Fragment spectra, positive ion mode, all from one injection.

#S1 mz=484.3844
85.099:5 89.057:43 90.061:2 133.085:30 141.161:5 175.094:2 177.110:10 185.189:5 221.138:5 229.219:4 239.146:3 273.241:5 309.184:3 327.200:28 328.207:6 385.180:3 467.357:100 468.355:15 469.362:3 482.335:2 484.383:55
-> Ion C24H54NO8+, likely [M+NH4]+ of C24H50O8; structure open. This scan alone may not settle the call. Confidence 0.70. RT = 5.9 min.
Chance of each structure for C24H50O8 [M+NH4]+: CCCCCCCCCCOCCOCCOCCOCCOCCOCCOCCO 0.24; CCCCCCCCCCC(O)COCCOCCOCCOCCOCCOCCO 0.04; CCCCCC(CCCC)OCCOCCOCCOCCOCCOCCOCCO 0.03; not listed 0.69
Peak assignments: 484.383 = C24H54NO8+ precursor; 468.355 = C23H50NO8+ loss of CH4; 467.357 = C24H51O8+ loss of NH3; 327.200 = C14H31O8+ loss of C10H23N; 221.138 = C10H21O5+; 185.189 = C12H25O+

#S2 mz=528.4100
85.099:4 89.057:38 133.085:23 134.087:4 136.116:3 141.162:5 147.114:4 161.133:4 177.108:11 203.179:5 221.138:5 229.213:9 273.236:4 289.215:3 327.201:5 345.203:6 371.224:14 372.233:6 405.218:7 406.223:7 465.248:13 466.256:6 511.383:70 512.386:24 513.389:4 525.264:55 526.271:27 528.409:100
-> Ion C26H58NO9+, likely [M+NH4]+ of C26H54O9; structure open. RT = 5.9 min

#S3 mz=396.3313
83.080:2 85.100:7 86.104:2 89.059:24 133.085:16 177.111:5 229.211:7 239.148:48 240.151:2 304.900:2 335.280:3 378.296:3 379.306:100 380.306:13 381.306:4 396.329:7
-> [M+NH4]+ of C20H42O6; a weak lead is 2-[2-[2-[2-(2-decoxyethoxy)ethoxy]ethoxy]ethoxy]ethanol, CCCCCCCCCCOCCOCCOCCOCCOCCO or something close to it. Likely class: Organooxygen compounds. Confidence 0.51. RT = 5.9 min.
Chance of each structure for C20H42O6 [M+NH4]+: 2-[2-[2-[2-(2-decoxyethoxy)ethoxy]ethoxy]ethoxy]ethanol, CCCCCCCCCCOCCOCCOCCOCCOCCO 0.35; CC(C)CCCCCCCOCCOCCOCCOCCOCCO 0.11; CCCCCCC(C)CCOCCOCCOCCOCCOCCO 0.05; CCCCC(C)CCCCOCCOCCOCCOCCOCCO 0.05; CCCCCCCC(C)COCCOCCOCCOCCOCCO 0.05; not listed 0.39
Peak assignments: 396.329 = C20H46NO6+ precursor; 379.306 = C20H43O6+ loss of NH3; 239.148 = C10H23O6+ loss of C10H23N; 89.059 = C4H9O2+; 85.100 = C6H13+

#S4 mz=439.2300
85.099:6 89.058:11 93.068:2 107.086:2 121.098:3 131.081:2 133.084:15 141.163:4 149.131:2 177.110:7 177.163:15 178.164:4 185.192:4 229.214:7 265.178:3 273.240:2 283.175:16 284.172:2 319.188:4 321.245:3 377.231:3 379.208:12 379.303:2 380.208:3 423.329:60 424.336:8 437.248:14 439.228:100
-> Ion formula probably C21H36NaO8+. This scan alone may not settle the call. RT = 5.9 min

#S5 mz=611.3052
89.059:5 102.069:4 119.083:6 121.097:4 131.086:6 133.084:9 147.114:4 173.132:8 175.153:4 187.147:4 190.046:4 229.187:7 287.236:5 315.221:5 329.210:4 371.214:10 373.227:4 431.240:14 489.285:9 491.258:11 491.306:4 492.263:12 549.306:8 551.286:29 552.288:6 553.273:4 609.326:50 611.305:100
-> Ion formula probably C29H48NaO12+. This scan alone may not settle the call. RT = 5.9 min

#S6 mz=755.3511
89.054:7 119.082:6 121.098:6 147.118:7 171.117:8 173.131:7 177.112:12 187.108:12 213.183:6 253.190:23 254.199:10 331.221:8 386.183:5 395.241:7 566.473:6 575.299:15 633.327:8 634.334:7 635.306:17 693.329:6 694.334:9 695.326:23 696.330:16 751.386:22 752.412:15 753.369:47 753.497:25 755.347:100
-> Precursor loses C2H4O2 to 695.326. Low-mass fragments fit 171.117 C13H15+. RT = 5.9 min

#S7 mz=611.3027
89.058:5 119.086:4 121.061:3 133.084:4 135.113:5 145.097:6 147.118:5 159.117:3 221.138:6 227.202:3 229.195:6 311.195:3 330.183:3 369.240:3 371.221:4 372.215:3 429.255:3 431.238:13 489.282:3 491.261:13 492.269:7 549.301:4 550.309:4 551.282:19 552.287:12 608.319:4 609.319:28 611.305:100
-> Ion formula probably C29H48NaO12+. This scan alone may not settle the call. Confidence 0.77. RT = 5.9 min.
Peak assignments: 611.305 = C29H48NaO12+ precursor; 552.287 = C27H45NaO10+•; 551.282 = C27H44NaO10+ loss of C2H4O2; 550.309 = C28H47NaO9+•; 549.301 = C28H46NaO9+ loss of CH2O3; 431.238 = C23H36NaO6+ loss of C6H12O6; 372.215 = C19H32O7+•; 369.240 = C22H34NaO3+; 330.183 = C20H26O4+•; 229.195 = C17H25+; 227.202 = C14H27O2+; 221.138 = C10H21O5+; 159.117 = C12H15+; 147.118 = C11H15+; 119.086 = C9H11+

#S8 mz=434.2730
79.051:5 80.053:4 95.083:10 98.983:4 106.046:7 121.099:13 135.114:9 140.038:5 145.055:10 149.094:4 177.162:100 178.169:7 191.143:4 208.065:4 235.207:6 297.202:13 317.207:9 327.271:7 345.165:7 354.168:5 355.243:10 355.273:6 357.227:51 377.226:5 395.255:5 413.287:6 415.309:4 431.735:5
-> Ion formula probably C21H40NO8+. This scan alone may not settle the call. RT = 5.9 min

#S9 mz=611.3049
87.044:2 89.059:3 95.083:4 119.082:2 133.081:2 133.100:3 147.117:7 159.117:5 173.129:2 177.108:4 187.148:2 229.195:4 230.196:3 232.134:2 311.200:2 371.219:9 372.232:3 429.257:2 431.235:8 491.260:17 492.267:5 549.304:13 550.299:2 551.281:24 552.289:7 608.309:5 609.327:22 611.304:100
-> Ion formula probably C29H48NaO12+. This scan alone may not settle the call. Confidence 0.88. RT = 5.9 min.
Peak assignments: 611.304 = C29H48NaO12+ precursor; 551.281 = C27H44NaO10+ loss of C2H4O2; 549.304 = C28H46NaO9+ loss of CH2O3; 492.267 = C25H41NaO8+•; 371.219 = C21H32NaO4+; 311.200 = C21H27O2+; 229.195 = C17H25+; 187.148 = C14H19+; 159.117 = C12H15+; 147.117 = C11H15+; 133.100 = C10H13+; 89.059 = C4H9O2+; 87.044 = C4H7O2+

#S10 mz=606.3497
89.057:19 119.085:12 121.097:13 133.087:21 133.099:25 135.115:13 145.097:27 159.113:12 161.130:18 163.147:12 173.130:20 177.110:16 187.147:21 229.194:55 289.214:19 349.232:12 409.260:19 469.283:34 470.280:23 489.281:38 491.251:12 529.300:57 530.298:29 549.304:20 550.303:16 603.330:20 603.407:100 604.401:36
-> Ion formula probably C29H52NO12+. This scan alone may not settle the call. RT = 5.9 min

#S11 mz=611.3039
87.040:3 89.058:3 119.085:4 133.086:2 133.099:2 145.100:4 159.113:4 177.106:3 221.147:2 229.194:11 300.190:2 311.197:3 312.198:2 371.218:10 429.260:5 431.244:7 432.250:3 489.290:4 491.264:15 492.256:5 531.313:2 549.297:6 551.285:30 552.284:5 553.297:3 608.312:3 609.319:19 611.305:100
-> Ion formula probably C29H48NaO12+. This scan alone may not settle the call. Confidence 0.80. RT = 6.0 min.
Peak assignments: 611.305 = C29H48NaO12+ precursor; 492.256 = C23H40O11+•; 491.264 = C27H39O8+ loss of C2H9NaO4; 489.290 = C21H45O12+ loss of C8H3Na; 371.218 = C21H32NaO4+; 311.197 = C19H28NaO2+; 229.194 = C17H25+; 145.100 = C11H13+; 119.085 = C9H11+

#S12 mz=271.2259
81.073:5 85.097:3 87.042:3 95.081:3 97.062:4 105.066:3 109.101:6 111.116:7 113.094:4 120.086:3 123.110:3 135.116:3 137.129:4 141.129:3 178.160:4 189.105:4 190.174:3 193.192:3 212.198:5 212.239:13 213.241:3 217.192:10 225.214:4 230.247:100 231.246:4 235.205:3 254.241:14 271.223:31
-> Ion formula probably C16H31O3+. This scan alone may not settle the call. Some main peaks are unassigned, so the spectrum may be mixed. RT = 6.0 min

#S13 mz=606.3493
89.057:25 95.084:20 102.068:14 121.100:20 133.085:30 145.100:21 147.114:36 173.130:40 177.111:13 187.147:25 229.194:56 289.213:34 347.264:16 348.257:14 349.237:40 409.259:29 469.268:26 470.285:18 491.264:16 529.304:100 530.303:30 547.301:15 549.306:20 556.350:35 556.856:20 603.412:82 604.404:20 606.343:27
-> Ion formula probably C29H52NO12+. This scan alone may not settle the call. RT = 6.0 min

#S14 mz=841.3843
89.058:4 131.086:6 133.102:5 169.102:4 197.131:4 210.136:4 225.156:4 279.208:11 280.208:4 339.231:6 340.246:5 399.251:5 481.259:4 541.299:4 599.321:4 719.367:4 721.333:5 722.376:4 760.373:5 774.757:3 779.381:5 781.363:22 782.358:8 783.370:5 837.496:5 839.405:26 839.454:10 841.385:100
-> Ion formula probably C41H54N8NaO10+. This scan alone may not settle the call. Confidence 0.79. RT = 6.0 min.
Peak assignments: 841.385 = C41H54N8NaO10+ precursor; 782.358 = C40H51N6NaO9+•; 781.363 = C39H50N8NaO8+ loss of C2H4O2; 779.381 = C40H52N8NaO7+ loss of CH2O3; 197.131 = C15H17+; 169.102 = C13H13+; 133.102 = C10H13+; 131.086 = C10H11+

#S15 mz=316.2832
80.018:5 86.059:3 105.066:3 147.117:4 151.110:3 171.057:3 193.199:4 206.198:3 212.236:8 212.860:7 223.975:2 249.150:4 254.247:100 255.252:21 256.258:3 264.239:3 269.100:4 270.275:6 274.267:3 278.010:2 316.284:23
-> Ion C18H38NO3+, likely [M+H]+ of C18H37NO3; structure open. This scan alone may not settle the call. Confidence 0.84. RT = 6.0 min.
Peak assignments: 316.284 = C18H38NO3+ precursor; 254.247 = C16H32NO+ loss of C2H6O2; 212.236 = C14H30N+ loss of C4H8O3

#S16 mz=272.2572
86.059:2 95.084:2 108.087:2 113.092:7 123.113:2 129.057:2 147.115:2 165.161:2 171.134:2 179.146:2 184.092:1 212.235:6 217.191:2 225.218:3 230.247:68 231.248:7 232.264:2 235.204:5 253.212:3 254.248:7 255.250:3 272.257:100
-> Ion C16H34NO2+, likely [M+H]+ of C16H33NO2; structure open. This scan alone may not settle the call. Confidence 0.70. RT = 6.0 min.
Peak assignments: 272.257 = C16H34NO2+ precursor; 254.248 = C16H32NO+ loss of H2O; 230.247 = C14H32NO+ loss of C2H2O

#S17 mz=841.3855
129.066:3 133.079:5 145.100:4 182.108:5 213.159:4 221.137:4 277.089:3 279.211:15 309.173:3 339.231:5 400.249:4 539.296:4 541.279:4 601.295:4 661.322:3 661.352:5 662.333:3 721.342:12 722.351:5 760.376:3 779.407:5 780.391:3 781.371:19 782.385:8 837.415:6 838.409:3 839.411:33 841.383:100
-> Ion formula probably C41H54N8NaO10+. This scan alone may not settle the call. Confidence 0.79. RT = 6.0 min.
Peak assignments: 841.383 = C41H54N8NaO10+ precursor; 782.385 = C40H53N7NaO8+ loss of CHNO2; 781.371 = C40H52N7NaO8+•; 279.211 = C21H27+; 213.159 = C11H21N2O2+; 182.108 = C14H14+•; 129.066 = C5H9N2O2+

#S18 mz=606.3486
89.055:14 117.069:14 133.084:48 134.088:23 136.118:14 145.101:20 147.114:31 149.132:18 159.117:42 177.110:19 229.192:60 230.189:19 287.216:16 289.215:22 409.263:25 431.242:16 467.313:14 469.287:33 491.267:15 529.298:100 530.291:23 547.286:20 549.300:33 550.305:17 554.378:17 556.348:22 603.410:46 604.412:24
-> Ion formula probably C29H52NO12+. Some main peaks are unassigned, so the spectrum may be mixed. RT = 6.0 min

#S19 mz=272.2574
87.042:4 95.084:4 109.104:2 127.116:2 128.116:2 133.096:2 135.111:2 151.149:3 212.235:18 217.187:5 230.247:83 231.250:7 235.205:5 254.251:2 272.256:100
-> Ion C16H34NO2+, likely [M+H]+ of C16H33NO2; structure open. This scan alone may not settle the call. Confidence 0.89. RT = 6.0 min.
Chance of each structure for C16H33NO2 [M+H]+: CC(=O)NCCCCCCCCCCCCCCO (in silico) 0.06; CCCCCCCCCCCCC(CO)NC(C)=O (in silico) 0.04; not listed 0.90
Peak assignments: 272.256 = C16H34NO2+ precursor; 230.247 = C14H32NO+ loss of C2H2O

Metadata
Organism or sample type: Homo sapiens
MS platform: maXis
Preparation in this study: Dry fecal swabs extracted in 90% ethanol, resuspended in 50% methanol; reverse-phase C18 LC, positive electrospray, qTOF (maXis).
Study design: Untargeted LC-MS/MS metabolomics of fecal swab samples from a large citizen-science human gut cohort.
Sample: clinical group: unhealthy (not otherwise specified); material: feces; extract: 90% ethanol, resuspended in 50% methanol
Title: AmericanGut3K dataset
